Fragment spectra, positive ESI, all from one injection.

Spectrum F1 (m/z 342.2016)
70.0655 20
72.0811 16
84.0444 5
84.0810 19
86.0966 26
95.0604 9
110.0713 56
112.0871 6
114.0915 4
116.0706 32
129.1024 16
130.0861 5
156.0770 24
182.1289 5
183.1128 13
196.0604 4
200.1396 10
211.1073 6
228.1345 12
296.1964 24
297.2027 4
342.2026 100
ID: Ion C16H28N3O5+, likely [M+H]+ of C16H27N3O5; structure open. A better scan would help confirm this. RT = 0.8 min.
Ranked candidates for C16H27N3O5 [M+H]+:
- CCC(C)C(NC(=O)C1CC(O)CN1C(=O)C1CCCN1)C(=O)O (in silico), p=0.07
- CC(C)CC(NC(=O)C1CC(O)CN1C(=O)C1CCCN1)C(=O)O (in silico), p=0.04
- other, p=0.89
Peak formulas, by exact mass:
- 70.0655: C4H8N+
- 72.0811: C4H10N+
- 84.0444: C4H6NO+
- 84.0810: C5H10N+
- 86.0966: C5H12N+
- 95.0604: C5H7N2+
- 110.0713: C5H8N3+
- 112.0871: C5H10N3+
- 114.0915: C6H12NO+
- 116.0706: C5H10NO2+
- 130.0861: C6H12NO2+
- 156.0770: C6H10N3O2+ loss of C10H18O3
- 182.1289: C9H16N3O+ loss of C7H12O4
- 183.1128: C9H15N2O2+ loss of C7H13NO3
- 196.0604: C9H10NO4+ loss of C7H18N2O
- 200.1396: C9H18N3O2+ loss of C7H10O3
- 211.1073: C10H15N2O3+ loss of C6H13NO2
- 228.1345: C10H18N3O3+ loss of C6H10O2
- 296.1964: C15H26N3O3+ loss of CH2O2
- 342.2026: C16H28N3O5+ precursor

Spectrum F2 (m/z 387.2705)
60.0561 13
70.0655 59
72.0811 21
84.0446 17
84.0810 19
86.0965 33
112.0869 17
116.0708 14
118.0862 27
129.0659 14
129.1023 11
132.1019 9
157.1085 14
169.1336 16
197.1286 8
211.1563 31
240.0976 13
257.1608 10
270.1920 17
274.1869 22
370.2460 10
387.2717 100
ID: Tentatively isoleucylvalylarginine, CCC(C)C(N)C(=O)NC(C(=O)NC(CCCN=C(N)N)C(=O)O)C(C)C or a related isomer (C17H34N6O4, [M+H]+). Class: Polypeptides. RT = 0.8 min.
Peak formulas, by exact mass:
- 70.0655: C4H8N+
- 72.0811: C4H10N+
- 84.0446: C4H6NO+
- 84.0810: C5H10N+
- 86.0965: C5H12N+
- 112.0869: C5H10N3+
- 116.0708: C5H10NO2+
- 118.0862: C5H12NO2+
- 129.0659: C5H9N2O2+
- 132.1019: C6H14NO2+
- 157.1085: C6H13N4O+
- 169.1336: C9H17N2O+
- 197.1286: C10H17N2O2+ loss of C7H18N4O2
- 211.1563: C10H19N4O+ loss of C7H16N2O3
- 257.1608: C11H21N4O3+ loss of C6H14N2O
- 270.1920: C12H24N5O2+ loss of C5H11NO2
- 274.1869: C11H24N5O3+ loss of C6H11NO
- 370.2460: C17H32N5O4+ loss of NH3
- 387.2717: C17H35N6O4+ precursor

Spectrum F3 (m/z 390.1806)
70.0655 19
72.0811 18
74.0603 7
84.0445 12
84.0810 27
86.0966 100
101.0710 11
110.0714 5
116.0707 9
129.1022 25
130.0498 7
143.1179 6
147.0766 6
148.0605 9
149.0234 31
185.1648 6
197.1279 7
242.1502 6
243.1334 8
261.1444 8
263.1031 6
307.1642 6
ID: Small ions: 147.0766 C5H11N2O3+, 130.0498 C5H8NO3+, 116.0707 C5H10NO2+, 101.0710 C4H9N2O+, 86.0966 C5H12N+, 84.0810 C5H10N+, 84.0445 C4H6NO+, 74.0603 C3H8NO+, 72.0811 C4H10N+, 70.0655 C4H8N+. Commonly read as 86.0966 (leucine or isoleucine immonium), 84.0810 (lysine or pipecolate immonium), 70.0655 (proline immonium), though other structures fit. RT = 0.8 min

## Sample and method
Organism or sample type: Mus musculus
Instrument: Q Exactive
Preparation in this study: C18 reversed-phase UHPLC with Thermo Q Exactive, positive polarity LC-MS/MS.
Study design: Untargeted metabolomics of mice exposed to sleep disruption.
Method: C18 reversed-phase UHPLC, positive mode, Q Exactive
Strain: C57BL/6N
Treatment: sleep disruption (group not specified)
Data set: ONR MouseStudy
Tags: Sleep disruption
Repository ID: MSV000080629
